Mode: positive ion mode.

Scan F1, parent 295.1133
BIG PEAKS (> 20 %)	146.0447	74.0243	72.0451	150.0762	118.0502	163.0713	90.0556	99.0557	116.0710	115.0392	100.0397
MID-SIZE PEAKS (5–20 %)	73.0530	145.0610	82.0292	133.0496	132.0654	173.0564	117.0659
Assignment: C10H19N2O8+; most likely C10H18N2O8 as [M+H]+. No structure assigned. Likely class: Carboxylic acids and derivatives. CE 27.5.
Assigned peaks: 72.0451 C3H6NO+; 74.0243 C2H4NO2+; 82.0292 C4H4NO+; 90.0556 C3H8NO2+; 99.0557 C4H7N2O+; 100.0397 C4H6NO2+; 115.0392 C5H7O3+; 116.0710 C5H10NO2+; 117.0659 C4H9N2O2+; 118.0502 C4H8NO3+; 132.0654 C5H10NO3+; 133.0496 C5H9O4+; 145.0610 C5H9N2O3+; 146.0447 C5H8NO4+; 150.0762 C5H12NO4+; 163.0713 C5H11N2O4+; 173.0564 C6H9N2O4+

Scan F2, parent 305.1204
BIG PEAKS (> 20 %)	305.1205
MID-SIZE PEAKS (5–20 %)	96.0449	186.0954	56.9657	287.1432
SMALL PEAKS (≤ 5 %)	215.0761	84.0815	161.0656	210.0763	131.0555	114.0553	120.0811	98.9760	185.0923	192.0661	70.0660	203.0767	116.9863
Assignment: Low-mass fragments fit 120.0811 C8H10N+, 114.0553 C5H8NO2+, 96.0449 C5H6NO+. Often a marker: 120.0811 (phenylalanine immonium); isomers are possible. CE 27.5.

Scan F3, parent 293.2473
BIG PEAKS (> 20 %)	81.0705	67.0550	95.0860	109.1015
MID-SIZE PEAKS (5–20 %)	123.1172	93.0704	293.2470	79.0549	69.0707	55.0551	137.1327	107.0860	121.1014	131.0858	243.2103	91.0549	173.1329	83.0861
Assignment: Tentatively the lipid FA 18:3 methyl ester (C19H32O2, [M+H]+). CE 27.5.
Assigned peaks: 55.0551 C4H7+; 67.0550 C5H7+; 69.0707 C5H9+; 79.0549 C6H7+; 81.0705 C6H9+; 83.0861 C6H11+; 91.0549 C7H7+; 93.0704 C7H9+; 95.0860 C7H11+; 107.0860 C8H11+; 109.1015 C8H13+; 121.1014 C9H13+; 123.1172 C9H15+; 131.0858 C10H11+; 137.1327 C10H17+; 243.2103 C18H27+ loss of CH6O2; 293.2470 C19H33O2+ (precursor)

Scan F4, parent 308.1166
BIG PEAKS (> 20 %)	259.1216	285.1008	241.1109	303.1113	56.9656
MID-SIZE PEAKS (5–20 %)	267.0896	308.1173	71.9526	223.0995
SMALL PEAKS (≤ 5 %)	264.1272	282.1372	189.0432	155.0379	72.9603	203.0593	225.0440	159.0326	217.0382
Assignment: Likely calcium adduct ion: CaC14H22NO4+. CE 27.5.

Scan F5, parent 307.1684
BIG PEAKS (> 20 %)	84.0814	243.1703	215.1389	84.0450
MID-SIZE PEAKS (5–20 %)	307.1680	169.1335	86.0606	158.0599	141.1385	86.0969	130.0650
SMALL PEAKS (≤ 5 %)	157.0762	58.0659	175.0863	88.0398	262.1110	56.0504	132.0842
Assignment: Low-mass fragments fit 169.1335 C9H17N2O+, 141.1385 C8H17N2+, 130.0650 C9H8N+, 86.0969 C5H12N+. CE 27.5.

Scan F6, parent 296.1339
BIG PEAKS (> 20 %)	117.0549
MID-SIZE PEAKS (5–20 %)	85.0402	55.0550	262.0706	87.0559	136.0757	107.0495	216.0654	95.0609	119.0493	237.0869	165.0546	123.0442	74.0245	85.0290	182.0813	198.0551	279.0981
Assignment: Ranked ion formulas (unconfirmed): C11H22NO8+, score 0.51. If C11H22NO8+: fragment formulas: 182.0813 C9H12NO3+, 165.0546 C9H9O3+, 123.0442 C7H7O2+, 119.0493 C8H7O+, 117.0549 C5H9O3+, 107.0495 C7H7O+, 85.0290 C4H5O2+, 55.0550 C4H7+. CE 27.5.

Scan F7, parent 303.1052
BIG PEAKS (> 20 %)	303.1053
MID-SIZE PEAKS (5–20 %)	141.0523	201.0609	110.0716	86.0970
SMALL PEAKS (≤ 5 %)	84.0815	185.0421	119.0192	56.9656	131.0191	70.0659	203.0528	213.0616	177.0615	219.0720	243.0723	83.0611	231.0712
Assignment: Precursor loses C6H10O5 to 141.0523. Low-mass fragments fit 110.0716 C5H8N3+. Often a marker: 110.0716 (histidine immonium); isomers are possible. CE 27.5.

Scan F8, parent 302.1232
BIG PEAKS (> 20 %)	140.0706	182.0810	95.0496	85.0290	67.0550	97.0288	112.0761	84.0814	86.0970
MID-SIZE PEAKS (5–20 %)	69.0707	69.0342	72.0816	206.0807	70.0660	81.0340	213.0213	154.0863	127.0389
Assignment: C13H20NO7+; most likely C13H19NO7 as [M+H]+. No structure assigned. CE 27.5.
Assigned peaks: 67.0550 C5H7+; 69.0342 C4H5O+; 69.0707 C5H9+; 70.0660 C4H8N+; 72.0816 C4H10N+; 81.0340 C5H5O+; 84.0814 C5H10N+; 85.0290 C4H5O2+; 86.0970 C5H12N+; 95.0496 C6H7O+; 97.0288 C5H5O2+; 112.0761 C6H10NO+; 127.0389 C6H7O3+; 140.0706 C7H10NO2+; 154.0863 C8H12NO2+; 182.0810 C9H12NO3+; 206.0807 C11H12NO3+ loss of C2H8O4
Ranked candidates for C13H19NO7 [M+H]+: CCC1=C(C)C(=O)N(C2OC(CO)C(O)C(O)C2O)C1=O 39%; not listed 61%

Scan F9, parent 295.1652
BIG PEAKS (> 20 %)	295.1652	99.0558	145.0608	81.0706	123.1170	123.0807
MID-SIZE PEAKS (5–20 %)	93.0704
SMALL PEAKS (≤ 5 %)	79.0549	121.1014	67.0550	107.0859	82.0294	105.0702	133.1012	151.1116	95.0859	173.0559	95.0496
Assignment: C15H23N2O4+; most likely C15H22N2O4 as [M+H]+. No structure assigned. CE 27.5.
Assigned peaks: 67.0550 C5H7+; 79.0549 C6H7+; 81.0706 C6H9+; 82.0294 C4H4NO+; 93.0704 C7H9+; 95.0859 C7H11+; 99.0558 C4H7N2O+; 105.0702 C8H9+; 107.0859 C8H11+; 121.1014 C9H13+; 123.0807 C8H11O+; 123.1170 C9H15+; 133.1012 C10H13+; 145.0608 C5H9N2O3+; 151.1116 C10H15O+; 295.1652 C15H23N2O4+ (precursor)

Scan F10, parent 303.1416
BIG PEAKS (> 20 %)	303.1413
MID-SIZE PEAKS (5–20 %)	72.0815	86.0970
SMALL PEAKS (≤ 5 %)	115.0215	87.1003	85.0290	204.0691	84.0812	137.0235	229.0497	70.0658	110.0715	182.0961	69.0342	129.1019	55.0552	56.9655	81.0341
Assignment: Low-mass fragments fit 129.1019 C6H13N2O+, 110.0715 C5H8N3+, 85.0290 C4H5O2+, 84.0812 C5H10N+. Often a marker: 110.0715 (histidine immonium), 84.0812 (lysine or pipecolate immonium); isomers are possible. CE 27.5.

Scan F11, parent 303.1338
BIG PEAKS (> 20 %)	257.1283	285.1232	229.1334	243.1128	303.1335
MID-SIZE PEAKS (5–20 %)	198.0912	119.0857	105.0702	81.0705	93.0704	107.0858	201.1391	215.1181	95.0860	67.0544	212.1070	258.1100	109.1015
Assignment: Tentative composition C16H19N2O4+. The call may need more than this one scan. CE 27.5.
Assigned peaks: 67.0544 C5H7+; 81.0705 C6H9+; 93.0704 C7H9+; 95.0860 C7H11+; 105.0702 C8H9+; 107.0858 C8H11+; 109.1015 C8H13+; 119.0857 C9H11+; 198.0912 C13H12NO+; 201.1391 C13H17N2+; 212.1070 C14H14NO+ loss of C2H5NO3; 215.1181 C13H15N2O+ loss of C3H4O3; 229.1334 C14H17N2O+ loss of C2H2O3; 243.1128 C14H15N2O2+ loss of C2H4O2; 257.1283 C15H17N2O2+ loss of CH2O2; 285.1232 C16H17N2O3+ loss of H2O; 303.1335 C16H19N2O4+ (precursor)

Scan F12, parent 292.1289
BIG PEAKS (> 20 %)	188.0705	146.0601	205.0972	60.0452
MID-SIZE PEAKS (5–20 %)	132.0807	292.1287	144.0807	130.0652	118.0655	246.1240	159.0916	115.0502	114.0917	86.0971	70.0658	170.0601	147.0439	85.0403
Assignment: Likely NC(CO)C(=O)NC(Cc1c[nH]c2ccccc12)C(=O)O or a close isomer (C14H17N3O4, [M+H]+). Likely class: Carboxylic acids and derivatives. CE 27.5.
Assigned peaks: 60.0452 C2H6NO+; 70.0658 C4H8N+; 85.0403 C3H5N2O+; 86.0971 C5H12N+; 114.0917 C6H12NO+; 115.0502 C4H7N2O2+; 118.0655 C8H8N+; 130.0652 C9H8N+; 132.0807 C9H10N+; 144.0807 C10H10N+; 146.0601 C9H8NO+; 147.0439 C9H7O2+; 159.0916 C10H11N2+; 170.0601 C11H8NO+; 188.0705 C11H10NO2+; 205.0972 C11H13N2O2+ loss of C3H5NO2; 246.1240 C13H16N3O2+ loss of CH2O2; 292.1287 C14H18N3O4+ (precursor)
Ranked candidates for C14H17N3O4 [M+H]+: NC(CO)C(=O)NC(Cc1c[nH]c2ccccc12)C(=O)O 73%; not listed 27%

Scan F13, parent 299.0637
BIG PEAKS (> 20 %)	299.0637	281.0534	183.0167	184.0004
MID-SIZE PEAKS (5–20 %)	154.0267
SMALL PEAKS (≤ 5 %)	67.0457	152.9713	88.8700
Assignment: Precursor loses H2O to 281.0534. Ranked ion formulas (unconfirmed): C8H16N2O8P+, score 0.50; C13H12N2NaO5+, score 0.42. If right, neutral C8H15N2O8P, [M+H]+. If C8H16N2O8P+: assigned ions: 281.0534 C8H14N2O7P+, 184.0004 C3H7NO6P+, 183.0167 C3H8N2O5P+, 154.0267 C3H9NO4P+. CE 27.5.

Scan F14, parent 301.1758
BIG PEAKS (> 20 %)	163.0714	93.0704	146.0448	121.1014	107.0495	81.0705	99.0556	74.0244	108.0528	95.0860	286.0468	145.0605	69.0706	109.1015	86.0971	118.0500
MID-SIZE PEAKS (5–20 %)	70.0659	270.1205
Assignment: Tentative composition C14H25N2O5+. The call may need more than this one scan. CE 27.5.
Assigned peaks: 69.0706 C5H9+; 70.0659 C4H8N+; 74.0244 C2H4NO2+; 81.0705 C6H9+; 86.0971 C5H12N+; 93.0704 C7H9+; 95.0860 C7H11+; 99.0556 C4H7N2O+; 107.0495 C7H7O+; 109.1015 C8H13+; 118.0500 C4H8NO3+; 121.1014 C9H13+; 145.0605 C5H9N2O3+; 146.0448 C5H8NO4+; 163.0714 C5H11N2O4+

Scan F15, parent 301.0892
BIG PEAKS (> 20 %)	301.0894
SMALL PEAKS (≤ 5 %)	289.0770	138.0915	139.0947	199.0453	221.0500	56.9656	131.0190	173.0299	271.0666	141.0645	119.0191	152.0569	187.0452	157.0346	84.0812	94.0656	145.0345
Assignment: Low-mass fragments fit 138.0915 C8H12NO+, 94.0656 C6H8N+, 84.0812 C5H10N+. Often a marker: 84.0812 (lysine or pipecolate immonium); isomers are possible. CE 27.5.

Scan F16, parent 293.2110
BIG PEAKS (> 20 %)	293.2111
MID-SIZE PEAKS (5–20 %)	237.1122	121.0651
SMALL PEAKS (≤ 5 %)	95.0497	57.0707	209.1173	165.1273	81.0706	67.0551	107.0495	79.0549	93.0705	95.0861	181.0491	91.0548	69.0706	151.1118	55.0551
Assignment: Composition C18H29O3+; not identified further. CE 27.5.
Assigned peaks: 55.0551 C4H7+; 57.0707 C4H9+; 67.0551 C5H7+; 69.0706 C5H9+; 79.0549 C6H7+; 81.0706 C6H9+; 91.0548 C7H7+; 93.0705 C7H9+; 95.0497 C6H7O+; 95.0861 C7H11+; 107.0495 C7H7O+; 121.0651 C8H9O+; 151.1118 C10H15O+; 165.1273 C11H17O+; 209.1173 C12H17O3+ loss of C6H12; 293.2111 C18H29O3+ (precursor)

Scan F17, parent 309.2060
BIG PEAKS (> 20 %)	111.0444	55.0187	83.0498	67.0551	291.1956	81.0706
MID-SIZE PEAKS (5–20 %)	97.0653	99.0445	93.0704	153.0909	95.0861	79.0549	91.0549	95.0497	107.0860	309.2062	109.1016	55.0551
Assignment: Tentatively the lipid FA 18:4;O2 (C18H28O4, [M+H]+). CE 27.5.
Assigned peaks: 55.0187 C3H3O+; 55.0551 C4H7+; 67.0551 C5H7+; 79.0549 C6H7+; 81.0706 C6H9+; 83.0498 C5H7O+; 91.0549 C7H7+; 93.0704 C7H9+; 95.0497 C6H7O+; 95.0861 C7H11+; 97.0653 C6H9O+; 99.0445 C5H7O2+; 107.0860 C8H11+; 109.1016 C8H13+; 111.0444 C6H7O2+; 153.0909 C9H13O2+; 291.1956 C18H27O3+ loss of H2O; 309.2062 C18H29O4+ (precursor)

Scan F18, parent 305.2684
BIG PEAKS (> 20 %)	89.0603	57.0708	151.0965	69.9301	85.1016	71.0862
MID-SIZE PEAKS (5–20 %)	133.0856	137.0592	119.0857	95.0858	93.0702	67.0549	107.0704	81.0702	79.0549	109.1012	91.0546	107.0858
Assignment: Tentatively 2-[2-(2-undecoxyethoxy)ethoxy]ethanol, CCCCCCCCCCCOCCOCCOCCO or a related isomer (C17H36O4, [M+H]+). Likely class: Organooxygen compounds. CE 27.5.
Assigned peaks: 57.0708 C4H9+; 67.0549 C5H7+; 71.0862 C5H11+; 79.0549 C6H7+; 81.0702 C6H9+; 85.1016 C6H13+; 91.0546 C7H7+; 93.0702 C7H9+; 95.0858 C7H11+; 107.0704 C4H11O3+; 107.0858 C8H11+; 109.1012 C8H13+; 119.0857 C9H11+; 151.0965 C6H15O4+
Ranked candidates for C17H36O4 [M+H]+: 2-[2-(2-undecoxyethoxy)ethoxy]ethanol, CCCCCCCCCCCOCCOCCOCCO 59%; not listed 41%

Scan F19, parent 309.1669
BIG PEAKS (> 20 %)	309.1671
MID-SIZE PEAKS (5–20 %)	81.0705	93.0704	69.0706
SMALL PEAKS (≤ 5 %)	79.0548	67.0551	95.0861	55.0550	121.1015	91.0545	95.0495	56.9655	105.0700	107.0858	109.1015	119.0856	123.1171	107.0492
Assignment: Tentative composition C15H26NaO5+. CE 27.5.
Assigned peaks: 55.0550 C4H7+; 67.0551 C5H7+; 69.0706 C5H9+; 79.0548 C6H7+; 81.0705 C6H9+; 91.0545 C7H7+; 93.0704 C7H9+; 95.0495 C6H7O+; 95.0861 C7H11+; 105.0700 C8H9+; 107.0492 C7H7O+; 107.0858 C8H11+; 109.1015 C8H13+; 119.0856 C9H11+; 121.1015 C9H13+; 123.1171 C9H15+; 309.1671 C15H26NaO5+ (precursor)

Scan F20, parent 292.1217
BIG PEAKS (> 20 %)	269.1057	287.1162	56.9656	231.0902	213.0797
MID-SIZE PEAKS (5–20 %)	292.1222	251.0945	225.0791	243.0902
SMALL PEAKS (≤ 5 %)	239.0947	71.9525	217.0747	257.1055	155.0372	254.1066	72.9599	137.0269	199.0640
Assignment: Reads as metal adduct ion. CE 27.5.

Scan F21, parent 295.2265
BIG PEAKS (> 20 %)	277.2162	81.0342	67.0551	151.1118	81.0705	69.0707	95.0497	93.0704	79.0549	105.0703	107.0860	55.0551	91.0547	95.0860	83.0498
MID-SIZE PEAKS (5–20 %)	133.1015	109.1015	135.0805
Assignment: Tentatively the lipid FA 18:3;O (C18H30O3, [M+H]+). CE 27.5.
Assigned peaks: 55.0551 C4H7+; 67.0551 C5H7+; 69.0707 C5H9+; 79.0549 C6H7+; 81.0342 C5H5O+; 81.0705 C6H9+; 83.0498 C5H7O+; 91.0547 C7H7+; 93.0704 C7H9+; 95.0497 C6H7O+; 95.0860 C7H11+; 105.0703 C8H9+; 107.0860 C8H11+; 109.1015 C8H13+; 133.1015 C10H13+; 135.0805 C9H11O+; 151.1118 C10H15O+; 277.2162 C18H29O2+ loss of H2O

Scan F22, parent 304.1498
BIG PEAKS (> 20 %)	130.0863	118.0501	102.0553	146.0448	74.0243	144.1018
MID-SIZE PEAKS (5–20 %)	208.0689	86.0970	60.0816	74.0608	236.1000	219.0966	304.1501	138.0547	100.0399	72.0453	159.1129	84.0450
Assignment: Low-mass fragments fit 159.1129 C7H15N2O2+, 146.0448 C5H8NO4+, 144.1018 C7H14NO2+, 138.0547 C7H8NO2+, 130.0863 C6H12NO2+, 118.0501 C4H8NO3+, 102.0553 C4H8NO2+. CE 27.5.

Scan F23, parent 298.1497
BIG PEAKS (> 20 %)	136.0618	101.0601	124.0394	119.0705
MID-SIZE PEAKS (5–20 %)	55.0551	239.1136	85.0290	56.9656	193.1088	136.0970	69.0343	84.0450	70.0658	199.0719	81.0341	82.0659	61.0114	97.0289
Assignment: Low-mass fragments fit 136.0970 C5H14NO3+, 136.0618 C5H6N5+, 119.0705 C5H11O3+, 101.0601 C5H9O2+, 97.0289 C5H5O2+. Often a marker: 136.0618 (protonated adenine); isomers are possible. CE 27.5.

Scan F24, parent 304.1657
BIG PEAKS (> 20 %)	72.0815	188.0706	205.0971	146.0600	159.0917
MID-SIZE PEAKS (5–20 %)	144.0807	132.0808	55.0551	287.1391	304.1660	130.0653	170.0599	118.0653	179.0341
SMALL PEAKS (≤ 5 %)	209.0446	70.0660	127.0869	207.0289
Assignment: Likely Val-trp, CC(C)C(N)C(=O)NC(Cc1c[nH]c2ccccc12)C(=O)O or a close isomer (C16H21N3O3, [M+H]+). Likely class: Carboxylic acids and derivatives. CE 27.5.
Assigned peaks: 55.0551 C4H7+; 72.0815 C4H10N+; 118.0653 C8H8N+; 130.0653 C9H8N+; 132.0808 C9H10N+; 144.0807 C10H10N+; 146.0600 C9H8NO+; 159.0917 C10H11N2+; 170.0599 C11H8NO+; 188.0706 C11H10NO2+; 205.0971 C11H13N2O2+ loss of C5H9NO; 287.1391 C16H19N2O3+ loss of NH3; 304.1660 C16H22N3O3+ (precursor)
Ranked candidates for C16H21N3O3 [M+H]+: Val-trp, CC(C)C(N)C(=O)NC(Cc1c[nH]c2ccccc12)C(=O)O 85%; not listed 15%

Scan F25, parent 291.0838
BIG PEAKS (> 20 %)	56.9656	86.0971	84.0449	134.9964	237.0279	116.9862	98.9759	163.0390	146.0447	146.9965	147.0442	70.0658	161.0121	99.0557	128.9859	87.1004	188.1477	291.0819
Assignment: Low-mass fragments fit 146.0447 C5H8NO4+, 99.0557 C4H7N2O+, 84.0449 C4H6NO+. Often a marker: 84.0449 (glutamate or glutamine fragment); isomers are possible. CE 27.5.

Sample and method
Species named by the depositors: Hemerocallis fulva
Mass spectrometer: Q Exactive
Data set: Reference metabolome of Hemerocallis fulva, several tissues, redundant spectra removed
